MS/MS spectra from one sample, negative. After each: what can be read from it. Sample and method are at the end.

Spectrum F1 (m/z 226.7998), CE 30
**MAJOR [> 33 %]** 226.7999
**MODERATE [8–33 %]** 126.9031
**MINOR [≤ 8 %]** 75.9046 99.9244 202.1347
Reads as inorganic or metal-containing ion. Confidence 0.65. RT 1.4 min.

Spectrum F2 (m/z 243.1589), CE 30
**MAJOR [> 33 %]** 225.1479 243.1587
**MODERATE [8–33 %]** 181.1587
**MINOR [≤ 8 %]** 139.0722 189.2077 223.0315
Tentatively Brassylic acid, O=C(O)CCCCCCCCCCCC(=O)O or a related isomer (C13H24O4, [M-H]-). Class: Fatty Acyls. Confidence 0.57. RT 1.4 min.
Peak assignments: m/z 181.1587 C12H21O- (loss of CH2O3); m/z 225.1479 C13H21O3- (loss of H2O); m/z 243.1587 C13H23O4- (precursor)
Structure candidates for C13H24O4 [M-H]-, most likely first: Brassylic acid, O=C(O)CCCCCCCCCCCC(=O)O 0.44; something else 0.56

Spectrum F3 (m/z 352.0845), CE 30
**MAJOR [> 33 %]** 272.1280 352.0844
Ion C16H18NO6S-, likely [M-H]- of C16H19NO6S; structure open. This scan alone may not settle the call. Confidence 0.90. RT 1.1 min.
Peak assignments: m/z 272.1280 C16H18NO3- (loss of SO3); m/z 352.0844 C16H18NO6S- (precursor)

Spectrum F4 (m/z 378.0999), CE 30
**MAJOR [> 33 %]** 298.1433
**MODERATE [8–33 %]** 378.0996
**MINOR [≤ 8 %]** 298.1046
Ion C18H20NO6S-, likely [M-H]- of C18H21NO6S; structure open. This scan alone may not settle the call. Confidence 0.90. RT 1.0 min.
Peak assignments: m/z 298.1433 C18H20NO3- (loss of SO3); m/z 378.0996 C18H20NO6S- (precursor)

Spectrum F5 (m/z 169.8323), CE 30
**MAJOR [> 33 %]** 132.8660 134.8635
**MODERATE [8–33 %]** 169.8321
Reads as inorganic or metal-containing ion. This scan alone may not settle the call. Confidence 0.78. RT 0.1 min.

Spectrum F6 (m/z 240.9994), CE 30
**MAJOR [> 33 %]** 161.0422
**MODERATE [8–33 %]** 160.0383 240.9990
Composition C9H6NO5S-; not identified further. What was isolated is the M+1 isotope of that ion. RT 1.4 min.

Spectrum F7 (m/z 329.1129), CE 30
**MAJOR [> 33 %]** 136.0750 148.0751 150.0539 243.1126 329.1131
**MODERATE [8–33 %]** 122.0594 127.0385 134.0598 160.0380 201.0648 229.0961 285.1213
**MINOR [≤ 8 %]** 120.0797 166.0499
Ion formula probably C17H17N2O5-. Confidence 0.74. RT 1.1 min.
Peak assignments: m/z 120.0797 C8H10N-; m/z 122.0594 C7H8NO-; m/z 127.0385 C6H7O3-; m/z 134.0598 C8H8NO-; m/z 136.0750 C8H10NO-; m/z 148.0751 C9H10NO-; m/z 150.0539 C8H8NO2-; m/z 160.0380 C9H6NO2-; m/z 166.0499 C8H8NO3-; m/z 201.0648 C11H9N2O2-; m/z 229.0961 C13H13N2O2-; m/z 243.1126 C14H15N2O2- (loss of C3H2O3); m/z 285.1213 C16H17N2O3- (loss of CO2); m/z 329.1131 C17H17N2O5- (precursor)

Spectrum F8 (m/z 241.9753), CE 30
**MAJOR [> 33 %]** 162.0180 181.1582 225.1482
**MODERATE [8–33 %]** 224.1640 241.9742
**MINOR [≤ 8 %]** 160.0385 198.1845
Ion formula probably C8H4NO6S-. The spectrum may be mixed. RT 1.4 min.

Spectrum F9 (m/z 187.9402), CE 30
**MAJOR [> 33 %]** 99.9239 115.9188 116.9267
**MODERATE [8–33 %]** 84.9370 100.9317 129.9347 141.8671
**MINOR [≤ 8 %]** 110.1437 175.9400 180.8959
Reads as inorganic or metal-containing ion. Confidence 0.80. RT 0.1 min.

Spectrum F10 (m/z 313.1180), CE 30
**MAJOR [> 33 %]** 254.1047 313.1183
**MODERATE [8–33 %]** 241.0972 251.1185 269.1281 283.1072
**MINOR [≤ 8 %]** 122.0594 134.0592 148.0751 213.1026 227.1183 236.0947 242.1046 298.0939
Ion formula probably C17H17N2O4-. This scan alone may not settle the call. Confidence 0.88. RT 1.1 min.
Peak assignments: m/z 213.1026 C13H13N2O-; m/z 241.0972 C14H13N2O2- (loss of C3H4O2); m/z 251.1185 C16H15N2O- (loss of CH2O3); m/z 269.1281 C16H17N2O2- (loss of CO2); m/z 283.1072 C16H15N2O3- (loss of CH2O); m/z 313.1183 C17H17N2O4- (precursor)
Structure candidates for C17H18N2O4 [M-H]-, most likely first: COc1ccc2[nH]c3c(c2c1)CCN1C(=O)CC(C(=O)O)C31C (in silico) 0.06; C=CC1=C(C)C(=Cc2[nH]c(C=O)c(CCC(=O)O)c2C)NC1=O 0.04; CCC1=C(C)C(=O)n2c1cc1c(C)c(CC(=O)O)c(C)n1c2=O 0.03; something else 0.87

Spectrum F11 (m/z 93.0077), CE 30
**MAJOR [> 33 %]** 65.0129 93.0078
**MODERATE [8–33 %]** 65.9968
Ion C4HN2O-, likely [M-H]- of C4H2N2O; structure open. This scan alone may not settle the call. Confidence 0.71. The spectrum may be mixed. RT 1.0 min.
Peak assignments: m/z 65.0129 C3HN2- (loss of CO); m/z 65.9968 C3NO- (loss of HCN); m/z 93.0078 C4HN2O- (precursor)

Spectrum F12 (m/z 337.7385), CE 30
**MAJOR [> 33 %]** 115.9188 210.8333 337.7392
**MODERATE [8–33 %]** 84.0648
Reads as inorganic or metal-containing ion. This scan alone may not settle the call. Confidence 0.78. RT 1.3 min.

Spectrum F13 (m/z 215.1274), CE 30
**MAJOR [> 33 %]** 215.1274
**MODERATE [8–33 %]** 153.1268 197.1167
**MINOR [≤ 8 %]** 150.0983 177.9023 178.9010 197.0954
Ion C11H19O4-, likely [M-H]- of C11H20O4; structure open. Class: Fatty Acyls. Confidence 1.00. RT 1.4 min.
Peak assignments: m/z 153.1268 C10H17O- (loss of CH2O3); m/z 197.1167 C11H17O3- (loss of H2O); m/z 215.1274 C11H19O4- (precursor)
Structure candidates for C11H20O4 [M-H]-, most likely first: Undecanedioic acid, O=C(O)CCCCCCCCCC(=O)O 0.28; something else 0.72

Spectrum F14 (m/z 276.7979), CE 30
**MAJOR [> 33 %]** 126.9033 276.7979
Reads as inorganic or metal-containing ion. Confidence 0.65. RT 1.3 min.

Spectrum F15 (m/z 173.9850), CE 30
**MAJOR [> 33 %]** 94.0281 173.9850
Ion C5H4NO4S-, likely [M-H]- of C5H5NO4S; structure open. This scan alone may not settle the call. Confidence 0.74. RT 1.3 min.
Peak assignments: m/z 94.0281 C5H4NO- (loss of SO3); m/z 173.9850 C5H4NO4S- (precursor)

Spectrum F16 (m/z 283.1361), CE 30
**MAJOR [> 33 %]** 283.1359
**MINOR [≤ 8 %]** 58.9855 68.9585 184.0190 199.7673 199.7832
Ion formula probably C15H21O5-. What was isolated is the M+2 isotope of that ion. RT 1.4 min.

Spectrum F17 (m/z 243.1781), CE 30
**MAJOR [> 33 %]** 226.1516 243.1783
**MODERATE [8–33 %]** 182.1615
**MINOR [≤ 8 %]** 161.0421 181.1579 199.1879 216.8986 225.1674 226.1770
Composition C13H24NO3-; not identified further. What was isolated is the M+1 isotope of that ion. RT 1.4 min.

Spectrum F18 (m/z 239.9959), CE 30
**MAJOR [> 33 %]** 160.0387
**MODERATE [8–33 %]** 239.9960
Ion C9H6NO5S-, likely [M-H]- of C9H7NO5S; structure open. Confidence 0.86. RT 1.4 min.
Peak assignments: m/z 160.0387 C9H6NO2- (loss of SO3); m/z 239.9960 C9H6NO5S- (precursor)

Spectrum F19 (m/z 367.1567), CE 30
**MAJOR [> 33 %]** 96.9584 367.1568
Tentatively dehydroepiandrosterone sulfate, CC12CCC3C(CC=C4CC(OS(=O)(=O)O)CCC43C)C1CCC2=O (C19H28O5S, [M-H]-). Class: Steroids and steroid derivatives. This scan alone may not settle the call. Confidence 0.54. RT 1.4 min.
Peak assignments: m/z 96.9584 HO4S-; m/z 367.1568 C19H27O5S- (precursor)
Structure candidates for C19H28O5S [M-H]-, most likely first: dehydroepiandrosterone sulfate, CC12CCC3C(CC=C4CC(OS(=O)(=O)O)CCC43C)C1CCC2=O 0.54; CC1CC2C(CC=C3CC(OS(=O)(=O)O)CCC32C)C2CCC(=O)C12 0.09; testosterone sulfate, CC12CCC(=O)C=C1CCC1C2CCC2(C)C(OS(=O)(=O)O)CCC12 0.05; something else 0.32

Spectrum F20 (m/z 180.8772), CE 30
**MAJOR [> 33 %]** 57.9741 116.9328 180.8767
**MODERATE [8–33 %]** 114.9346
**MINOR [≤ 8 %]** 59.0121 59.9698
Reads as inorganic or metal-containing ion. Confidence 0.80. RT 1.1 min.

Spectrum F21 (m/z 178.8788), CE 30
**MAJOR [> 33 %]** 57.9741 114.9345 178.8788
Reads as inorganic or metal-containing ion. This scan alone may not settle the call. Confidence 0.78. RT 1.1 min.

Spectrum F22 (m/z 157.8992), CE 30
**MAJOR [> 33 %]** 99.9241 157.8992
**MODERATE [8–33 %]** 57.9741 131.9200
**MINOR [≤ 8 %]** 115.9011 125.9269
Reads as inorganic or metal-containing ion. Confidence 0.80. RT 1.1 min.

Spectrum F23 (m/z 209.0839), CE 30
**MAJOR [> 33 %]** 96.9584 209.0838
Ion C8H17O4S-, likely [M-H]- of C8H18O4S; structure open. Class: Organic sulfuric acids and derivatives. Confidence 0.78. RT 1.2 min.
Peak assignments: m/z 96.9584 HO4S-; m/z 209.0838 C8H17O4S- (precursor)
Structure candidates for C8H18O4S [M-H]-, most likely first: 2-methylheptyl hydrogen sulfate, CCCCCC(C)COS(=O)(=O)O 0.15; 2-Ethylhexyl sulfate, CCCCC(CC)COS(=O)(=O)O 0.06; Octyl sulfate, CCCCCCCCOS(=O)(=O)O 0.05; something else 0.74

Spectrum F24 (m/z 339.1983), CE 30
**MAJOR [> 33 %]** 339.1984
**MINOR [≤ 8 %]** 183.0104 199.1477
Ion C19H31O3S-, likely [M-H]- of C19H32O3S; structure open. This scan alone may not settle the call. Confidence 0.83. RT 1.3 min.
Peak assignments: m/z 183.0104 C8H7O3S-; m/z 199.1477 C15H19-; m/z 339.1984 C19H31O3S- (precursor)
Structure candidates for C19H32O3S [M-H]-, most likely first: 4-tridecylbenzenesulfonic acid, CCCCCCCCCCCCCc1ccc(S(=O)(=O)O)cc1 0.34; 4-tridecan-3-ylbenzenesulfonic acid, CCCCCCCCCCC(CC)c1ccc(S(=O)(=O)O)cc1 0.03; something else 0.63

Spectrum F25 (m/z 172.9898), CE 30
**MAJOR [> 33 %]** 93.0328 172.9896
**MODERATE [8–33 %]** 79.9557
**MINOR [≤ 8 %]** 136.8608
Likely Phenylsulfate, O=S(=O)(O)Oc1ccccc1 (C6H6O4S, [M-H]-). Confidence 0.78. RT 1.1 min.
Peak assignments: m/z 93.0328 C6H5O- from *Oc1ccccc1; m/z 172.9896 C6H5O4S- (precursor)
Structure candidates for C6H6O4S [M-H]-, most likely first: Phenylsulfate, O=S(=O)(O)Oc1ccccc1 0.78; O-phenolsulfonic acid, O=S(=O)(O)c1ccccc1O 0.05; something else 0.17

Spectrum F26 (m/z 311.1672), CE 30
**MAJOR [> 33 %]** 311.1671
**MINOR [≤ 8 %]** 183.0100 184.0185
Ion C17H27O3S-, likely [M-H]- of C17H28O3S; structure open. This scan alone may not settle the call. Confidence 0.93. RT 1.4 min.
Peak assignments: m/z 183.0100 C8H7O3S-; m/z 311.1671 C17H27O3S- (precursor)
Structure candidates for C17H28O3S [M-H]-, most likely first: 4-undecan-2-ylbenzenesulfonic acid, CCCCCCCCCC(C)c1ccc(S(=O)(=O)O)cc1 0.17; something else 0.83

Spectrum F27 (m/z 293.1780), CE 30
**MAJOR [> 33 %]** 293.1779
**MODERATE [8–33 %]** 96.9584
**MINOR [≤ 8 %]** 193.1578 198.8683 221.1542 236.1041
Ion C14H29O4S-, likely [M-H]- of C14H30O4S; structure open. Class: Organic sulfuric acids and derivatives. Confidence 0.95. RT 1.1 min.
Peak assignments: m/z 96.9584 HO4S-; m/z 293.1779 C14H29O4S- (precursor)
Structure candidates for C14H30O4S [M-H]-, most likely first: Myristyl sulfate, CCCCCCCCCCCCCCOS(=O)(=O)O 0.30; sodium-tetradecyl-sulfate, CCCCC(CC)CCC(CC(C)C)OS(=O)(=O)O 0.11; something else 0.59

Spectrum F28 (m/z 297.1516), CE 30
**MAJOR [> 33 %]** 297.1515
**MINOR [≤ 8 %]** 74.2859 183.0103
Ion C16H25O3S-, likely [M-H]- of C16H26O3S; structure open. Class: Benzene and substituted derivatives. This scan alone may not settle the call. Confidence 0.93. RT 1.4 min.
Peak assignments: m/z 183.0103 C8H7O3S-; m/z 297.1515 C16H25O3S- (precursor)
Structure candidates for C16H26O3S [M-H]-, most likely first: 4-decan-3-ylbenzenesulfonic acid, CCCCCCCC(CC)c1ccc(S(=O)(=O)O)cc1 0.17; 4-decan-2-ylbenzenesulfonic acid, CCCCCCCCC(C)c1ccc(S(=O)(=O)O)cc1 0.06; 4-decylbenzenesulfonic acid, CCCCCCCCCCc1ccc(S(=O)(=O)O)cc1 0.04; 4-decan-5-ylbenzenesulfonic acid, CCCCCC(CCCC)c1ccc(S(=O)(=O)O)cc1 0.04; C10-LAS, CCCCCCC(CCC)c1ccc(S(=O)(=O)O)cc1 0.03; something else 0.66

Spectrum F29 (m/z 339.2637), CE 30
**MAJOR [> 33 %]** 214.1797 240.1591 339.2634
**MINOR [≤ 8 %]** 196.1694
[M-H]- of C19H36N2O3; probably CUDA (internal standard), O=C(O)CCCCCCCCCCCNC(=O)NC1CCCCC1 or a near isomer. Confidence 0.84. RT 1.2 min.
Peak assignments: m/z 196.1694 C12H22NO-; m/z 214.1797 C12H24NO2-; m/z 240.1591 C13H22NO3- (loss of C6H13N); m/z 339.2634 C19H35N2O3- (precursor)
Structure candidates for C19H36N2O3 [M-H]-, most likely first: CUDA (internal standard), O=C(O)CCCCCCCCCCCNC(=O)NC1CCCCC1 0.38; something else 0.62

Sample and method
Species: Homo sapiens
MS platform: Thermo Q Exactive Plus Orbitrap
Study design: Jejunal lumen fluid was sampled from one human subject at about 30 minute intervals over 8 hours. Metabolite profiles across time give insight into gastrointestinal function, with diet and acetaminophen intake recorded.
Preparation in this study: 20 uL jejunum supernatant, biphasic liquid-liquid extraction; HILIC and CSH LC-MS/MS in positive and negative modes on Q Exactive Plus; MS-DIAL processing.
This injection: material: jejunum lumen supernatant; method: HILIC, negative mode; time: time point 19; factor: Time point 19
Data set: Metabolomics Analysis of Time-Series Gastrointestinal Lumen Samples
